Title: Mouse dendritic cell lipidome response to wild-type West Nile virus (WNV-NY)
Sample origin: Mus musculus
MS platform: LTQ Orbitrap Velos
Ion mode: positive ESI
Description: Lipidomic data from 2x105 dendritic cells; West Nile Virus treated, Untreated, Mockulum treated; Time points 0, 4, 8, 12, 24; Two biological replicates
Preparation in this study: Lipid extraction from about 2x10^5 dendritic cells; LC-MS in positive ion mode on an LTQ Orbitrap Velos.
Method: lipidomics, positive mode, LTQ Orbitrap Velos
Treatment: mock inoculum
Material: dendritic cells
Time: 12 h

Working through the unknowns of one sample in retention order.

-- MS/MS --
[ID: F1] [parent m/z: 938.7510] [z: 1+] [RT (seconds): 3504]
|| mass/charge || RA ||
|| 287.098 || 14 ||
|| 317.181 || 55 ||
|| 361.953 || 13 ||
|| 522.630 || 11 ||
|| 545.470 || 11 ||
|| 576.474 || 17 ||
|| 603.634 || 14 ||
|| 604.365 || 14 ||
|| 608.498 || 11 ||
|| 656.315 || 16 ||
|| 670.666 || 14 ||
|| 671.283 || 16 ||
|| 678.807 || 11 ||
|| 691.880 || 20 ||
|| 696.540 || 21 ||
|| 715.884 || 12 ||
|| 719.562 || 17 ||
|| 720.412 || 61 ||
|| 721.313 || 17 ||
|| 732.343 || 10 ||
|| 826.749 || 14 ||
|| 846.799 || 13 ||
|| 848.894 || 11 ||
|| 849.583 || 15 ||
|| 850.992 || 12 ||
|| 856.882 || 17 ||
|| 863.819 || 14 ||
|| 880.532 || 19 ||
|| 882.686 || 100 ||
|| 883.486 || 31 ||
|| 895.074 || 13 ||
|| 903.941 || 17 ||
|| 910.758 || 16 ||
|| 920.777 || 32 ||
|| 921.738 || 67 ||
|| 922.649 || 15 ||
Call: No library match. No confident formula. Neutral losses: CO to 910.758, C4H8 to 882.686.

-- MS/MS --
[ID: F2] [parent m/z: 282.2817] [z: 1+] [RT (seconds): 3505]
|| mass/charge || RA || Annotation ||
|| 93.071 || 3 || C7H9+ ||
|| 95.086 || 14 || C7H11+ ||
|| 97.066 || 7 || C6H9O+ ||
|| 97.102 || 24 || C7H13+ ||
|| 100.077 || 10 || C5H10NO+ ||
|| 107.086 || 5 || C8H11+ ||
|| 109.102 || 11 || C8H13+ ||
|| 111.081 || 8 || C7H11O+ ||
|| 111.118 || 15 || C8H15+ ||
|| 114.092 || 17 || C6H12NO+ ||
|| 121.102 || 11 || C9H13+ ||
|| 123.118 || 7 || C9H15+ ||
|| 125.097 || 7 || C8H13O+ ||
|| 125.133 || 4 || C9H17+ ||
|| 128.108 || 12 || C7H14NO+ ||
|| 135.118 || 15 || C10H15+ ||
|| 137.133 || 4 || C10H17+ ||
|| 139.113 || 6 || C9H15O+ ||
|| 142.124 || 8 || C8H16NO+ ||
|| 149.134 || 13 || C11H17+ ||
|| 151.149 || 3 || C11H19+ ||
|| 153.128 || 5 || C10H17O+ ||
|| 156.139 || 7 || C9H18NO+ ||
|| 163.149 || 8 ||  ||
|| 165.165 || 3 || C12H21+ ||
|| 167.144 || 3 || C11H19O+ ||
|| 170.155 || 4 || C10H20NO+ ||
|| 177.165 || 6 ||  ||
|| 184.171 || 3 || C11H22NO+ (loss of C7H14) ||
|| 191.181 || 4 ||  ||
|| 198.187 || 4 || C12H24NO+ (loss of C6H12) ||
|| 212.203 || 4 || C13H26NO+ (loss of C5H10) ||
|| 226.218 || 4 || C14H28NO+ (loss of C4H8) ||
|| 247.244 || 32 || C18H31+ (loss of H2O + NH3) ||
|| 265.255 || 26 || C18H33O+ (loss of NH3) ||
|| 282.281 || 100 || C18H36NO+ precursor ||
Call: Tentatively the lipid FA 18:1 amide (C18H35NO, [M+H]+). Confidence 0.53.

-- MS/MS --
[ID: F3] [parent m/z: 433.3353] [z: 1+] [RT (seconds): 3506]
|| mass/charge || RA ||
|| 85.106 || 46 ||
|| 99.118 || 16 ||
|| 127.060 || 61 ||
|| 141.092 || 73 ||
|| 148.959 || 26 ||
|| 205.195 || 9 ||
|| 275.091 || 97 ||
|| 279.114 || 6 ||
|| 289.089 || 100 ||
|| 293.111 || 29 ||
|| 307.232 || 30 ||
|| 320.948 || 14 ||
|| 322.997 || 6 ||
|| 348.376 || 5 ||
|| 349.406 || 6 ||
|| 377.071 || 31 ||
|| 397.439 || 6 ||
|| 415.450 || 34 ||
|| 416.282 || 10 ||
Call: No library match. No confident formula. Low-mass fragments fit 141.092 C8H13O2+, 99.118 C7H15+.

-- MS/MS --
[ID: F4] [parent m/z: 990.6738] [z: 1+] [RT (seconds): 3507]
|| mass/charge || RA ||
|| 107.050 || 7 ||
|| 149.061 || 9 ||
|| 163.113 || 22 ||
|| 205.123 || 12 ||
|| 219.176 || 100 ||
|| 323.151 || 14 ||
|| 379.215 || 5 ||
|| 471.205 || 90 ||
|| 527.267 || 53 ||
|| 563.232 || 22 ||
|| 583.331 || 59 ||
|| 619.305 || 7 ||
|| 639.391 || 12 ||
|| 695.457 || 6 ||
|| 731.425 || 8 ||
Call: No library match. No confident formula. Low-mass fragments fit 163.113 C11H15O+, 107.050 C7H7O+.

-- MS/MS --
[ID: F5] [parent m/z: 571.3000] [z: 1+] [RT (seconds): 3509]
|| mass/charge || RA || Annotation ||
|| 403.107 || 14 || C15H26NaO7P2+ ||
|| 458.176 || 8 ||  ||
|| 459.171 || 100 || C19H34NaO7P2+ ||
|| 515.234 || 21 || C23H42NaO7P2+ (loss of C4H8) ||
Call: [M+Na]+ of C27H50O7P2; a weak lead is Belfosdil, CCCCOP(=O)(CC(CCOc1ccccc1)CP(=O)(OCCCC)OCCCC)OCCCC or something close to it. Confidence 0.64.
Structure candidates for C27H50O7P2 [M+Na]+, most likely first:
- 0.29 Belfosdil, CCCCOP(=O)(CC(CCOc1ccccc1)CP(=O)(OCCCC)OCCCC)OCCCC
- 0.71 something else

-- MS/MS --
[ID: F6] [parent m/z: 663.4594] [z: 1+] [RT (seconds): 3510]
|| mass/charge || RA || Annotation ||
|| 439.206 || 12 || C26H32O4P+ ||
|| 495.270 || 100 || C30H40O4P+ ||
|| 551.333 || 93 || C34H48O4P+ ||
|| 607.395 || 31 || C38H56O4P+ (loss of C4H8) ||
Call: [M+H]+ of C42H63O4P, probably Tris(2,4-di-tert-butylphenyl)phosphate, CC(C)(C)c1ccc(OP(=O)(Oc2ccc(C(C)(C)C)cc2C(C)(C)C)Oc2ccc(C(C)(C)C)cc2C(C)(C)C)c(C(C)(C)C)c1. Confidence 0.80.
Structure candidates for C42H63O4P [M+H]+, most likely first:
- 0.80 Tris(2,4-di-tert-butylphenyl)phosphate, CC(C)(C)c1ccc(OP(=O)(Oc2ccc(C(C)(C)C)cc2C(C)(C)C)Oc2ccc(C(C)(C)C)cc2C(C)(C)C)c(C(C)(C)C)c1
- 0.04 tris(3,5-ditert-butylphenyl) phosphate, CC(C)(C)c1cc(OP(=O)(Oc2cc(C(C)(C)C)cc(C(C)(C)C)c2)Oc2cc(C(C)(C)C)cc(C(C)(C)C)c2)cc(C(C)(C)C)c1
- 0.16 something else

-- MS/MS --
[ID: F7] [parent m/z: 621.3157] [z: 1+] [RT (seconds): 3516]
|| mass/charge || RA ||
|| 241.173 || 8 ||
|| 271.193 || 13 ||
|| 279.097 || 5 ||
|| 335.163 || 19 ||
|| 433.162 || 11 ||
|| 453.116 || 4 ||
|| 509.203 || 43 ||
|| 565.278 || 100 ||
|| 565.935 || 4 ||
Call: Ion formula C33H51O7P2+; adduct and structure open. This scan alone may not settle the call. Much of the strong signal is not assigned to this ion.

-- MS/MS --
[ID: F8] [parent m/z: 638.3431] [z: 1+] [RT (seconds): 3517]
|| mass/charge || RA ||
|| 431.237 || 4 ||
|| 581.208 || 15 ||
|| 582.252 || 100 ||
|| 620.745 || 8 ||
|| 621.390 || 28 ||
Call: Tentative composition C33H54NO7P2+. Another ion of the same compound would help confirm this. Much of the strong signal is not assigned to this ion.

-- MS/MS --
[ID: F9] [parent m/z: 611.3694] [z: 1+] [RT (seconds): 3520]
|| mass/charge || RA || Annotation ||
|| 443.181 || 11 || C28H28O3P+ ||
|| 499.244 || 100 || C32H36O3P+ ||
|| 555.307 || 28 || C36H44O3P+ (loss of C4H8) ||
Call: Tentative composition C40H52O3P+. Confidence 0.66.
Structure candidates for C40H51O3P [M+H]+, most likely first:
- 0.10 CC(C)(C)c1ccc(OP(Oc2ccc(-c3ccccc3)cc2)Oc2ccc(C(C)(C)C)cc2C(C)(C)C)c(C(C)(C)C)c1 (in silico)
- 0.90 something else

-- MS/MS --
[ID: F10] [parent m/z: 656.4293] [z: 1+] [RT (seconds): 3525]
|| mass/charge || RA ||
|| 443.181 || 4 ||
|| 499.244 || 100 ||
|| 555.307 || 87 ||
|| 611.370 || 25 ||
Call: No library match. Ranked ion formulas (unconfirmed): C31H62NO13+ (score 0.16, explains 95%). Neutral losses: C2H7N to 611.370.

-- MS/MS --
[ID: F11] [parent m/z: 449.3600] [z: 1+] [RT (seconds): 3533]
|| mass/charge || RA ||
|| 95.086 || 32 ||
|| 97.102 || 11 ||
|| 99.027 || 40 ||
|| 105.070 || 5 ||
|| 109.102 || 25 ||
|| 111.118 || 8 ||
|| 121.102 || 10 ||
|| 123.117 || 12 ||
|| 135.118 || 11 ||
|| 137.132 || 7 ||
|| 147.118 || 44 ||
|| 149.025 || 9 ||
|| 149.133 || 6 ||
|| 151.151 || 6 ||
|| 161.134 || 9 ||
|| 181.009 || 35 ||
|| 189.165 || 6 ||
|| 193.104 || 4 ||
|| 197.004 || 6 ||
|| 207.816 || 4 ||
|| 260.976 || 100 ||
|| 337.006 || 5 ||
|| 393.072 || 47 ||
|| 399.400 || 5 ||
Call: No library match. No confident formula. Low-mass fragments fit 161.134 C12H17+, 149.133 C11H17+, 147.118 C11H15+, 135.118 C10H15+, 123.117 C9H15+, 121.102 C9H13+, 111.118 C8H15+, 109.102 C8H13+, 97.102 C7H13+, 95.086 C7H11+.

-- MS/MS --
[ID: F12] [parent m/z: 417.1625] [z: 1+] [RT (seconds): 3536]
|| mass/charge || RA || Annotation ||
|| 117.011 || 92 ||  ||
|| 147.022 || 22 || C5H8O3P+ ||
|| 147.118 || 10 || C11H15+ ||
|| 165.032 || 21 ||  ||
|| 210.993 || 6 || C5H9O5P2+ ||
|| 215.085 || 4 || C10H16O3P+ ||
|| 229.004 || 15 || C5H11O6P2+ ||
|| 305.036 || 8 || C11H15O6P2+ ||
|| 331.088 || 6 || C14H21O5P2+ (loss of C5H10O) ||
|| 361.099 || 29 || C15H23O6P2+ (loss of C4H8) ||
|| 387.151 || 6 || C18H29O5P2+ (loss of CH2O) ||
|| 417.162 || 100 || C19H31O6P2+ precursor ||
Call: [M+H]+ of C19H30O6P2; a weak lead is CC(C)(C)c1ccc(OP2OCC3(COP(O)OC3)CO2)c(C(C)(C)C)c1 or something close to it. Confidence 0.52.
Structure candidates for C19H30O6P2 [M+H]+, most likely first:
- 0.35 CC(C)(C)c1ccc(OP2OCC3(COP(O)OC3)CO2)c(C(C)(C)C)c1
- 0.03 CC(C)(C)c1cccc(C(C)(C)C)c1OP1OCC2(COP(O)OC2)CO1 (in silico)
- 0.62 something else

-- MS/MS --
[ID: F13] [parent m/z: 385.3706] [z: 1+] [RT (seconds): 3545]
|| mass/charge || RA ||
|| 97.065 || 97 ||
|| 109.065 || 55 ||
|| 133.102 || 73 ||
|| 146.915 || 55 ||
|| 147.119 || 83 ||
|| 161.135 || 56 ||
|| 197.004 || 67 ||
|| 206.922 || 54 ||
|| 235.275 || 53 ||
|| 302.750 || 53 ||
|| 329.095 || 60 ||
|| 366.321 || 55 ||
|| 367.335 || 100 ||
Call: Tentative composition C24H49O3+. Another ion of the same compound would help confirm this.

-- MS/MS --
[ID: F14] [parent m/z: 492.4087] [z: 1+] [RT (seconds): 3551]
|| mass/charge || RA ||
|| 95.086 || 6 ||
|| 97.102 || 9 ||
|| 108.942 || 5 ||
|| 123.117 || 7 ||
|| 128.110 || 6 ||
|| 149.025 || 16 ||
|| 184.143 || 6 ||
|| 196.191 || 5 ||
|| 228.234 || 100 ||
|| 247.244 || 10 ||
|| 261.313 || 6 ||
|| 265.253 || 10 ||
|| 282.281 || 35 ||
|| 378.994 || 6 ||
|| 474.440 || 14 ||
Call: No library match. Ranked ion formulas (unconfirmed): C30H54NO4+ (score 0.69, explains 55%). Top candidate: [M+H]+ of C30H53NO4. If C30H54NO4+: main product ions: 282.281 C18H36NO+, 247.244 C18H31+, 228.234 C14H30NO+, 149.025 C8H5O3+, 123.117 C9H15+, 97.102 C7H13+, 95.086 C7H11+.

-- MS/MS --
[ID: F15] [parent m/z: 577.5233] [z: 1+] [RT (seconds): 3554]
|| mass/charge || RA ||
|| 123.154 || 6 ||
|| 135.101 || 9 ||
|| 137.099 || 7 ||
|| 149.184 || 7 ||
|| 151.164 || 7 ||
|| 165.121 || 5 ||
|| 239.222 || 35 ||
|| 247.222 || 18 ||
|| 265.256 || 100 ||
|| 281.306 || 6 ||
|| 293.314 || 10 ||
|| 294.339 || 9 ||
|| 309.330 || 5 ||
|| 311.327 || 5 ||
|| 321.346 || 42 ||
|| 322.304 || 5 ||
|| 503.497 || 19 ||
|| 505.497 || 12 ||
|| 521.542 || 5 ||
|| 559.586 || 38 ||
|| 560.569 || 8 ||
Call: Tentative composition C37H69O4+. Much of the strong signal is not assigned to this ion.
